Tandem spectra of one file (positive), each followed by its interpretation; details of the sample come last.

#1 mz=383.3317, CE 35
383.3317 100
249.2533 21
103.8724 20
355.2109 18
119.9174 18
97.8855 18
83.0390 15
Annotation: Best ion formula, uncertain: C27H43O+. This scan alone may not settle the call. Some main peaks are unassigned, so the spectrum may be mixed. Retention time: 395 s.

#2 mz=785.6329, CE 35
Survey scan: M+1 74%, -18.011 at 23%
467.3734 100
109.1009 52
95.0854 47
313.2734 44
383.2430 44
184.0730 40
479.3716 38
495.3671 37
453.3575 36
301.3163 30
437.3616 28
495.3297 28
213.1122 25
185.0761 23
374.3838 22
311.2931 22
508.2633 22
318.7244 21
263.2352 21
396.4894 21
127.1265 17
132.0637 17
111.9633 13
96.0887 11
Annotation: Low-mass fragments fit 109.1009 C8H13+, 95.0854 C7H11+. Retention time: 393 s.

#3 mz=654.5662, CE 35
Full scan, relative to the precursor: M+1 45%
601.5190 100 C39H69O4+ (loss of 2 H2O + NH3)
591.4986 62 C37H67O5+ (loss of C2H9NO)
339.2898 40 C21H39O3+
619.5261 34 C39H71O5+ (loss of H2O + NH3)
81.0697 22 C6H9+
95.0853 22 C7H11+
337.2739 20 C21H37O3+
313.2738 16 C19H37O3+
109.1009 13 C8H13+
83.0853 11 C6H11+
121.1010 11 C9H13+
341.3041 10 C21H41O3+
353.2693 9 C21H37O4+
135.1164 9 C10H15+
97.1010 9 C7H13+
263.2371 8 C18H31O+
261.2209 8 C18H29O+
93.0696 7 C7H9+
335.2585 7 C21H35O3+
123.1167 6 C9H15+
381.2646 6
107.0853 6 C8H11+
79.0540 6 C6H7+
245.2264 5 C18H29+
527.4847 5
149.1325 5 C11H17+
163.1481 5 C12H19+
340.2937 5
Annotation: C39H76NO6+; most likely C39H72O6 as [M+NH4]+. No structure assigned. Retention time: 395 s.

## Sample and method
Organism or sample type: Homo sapiens
Instrument: Obitrap ID-X Tribrid
Study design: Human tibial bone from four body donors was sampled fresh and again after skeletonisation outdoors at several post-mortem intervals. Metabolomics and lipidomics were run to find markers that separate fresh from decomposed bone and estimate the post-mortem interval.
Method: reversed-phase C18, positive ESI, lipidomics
Time: 2-10 days (fresh, pre-placement)
Clinical group: deceased body donor
Material: tibial bone
Decomposition stage: Fresh
Dataset: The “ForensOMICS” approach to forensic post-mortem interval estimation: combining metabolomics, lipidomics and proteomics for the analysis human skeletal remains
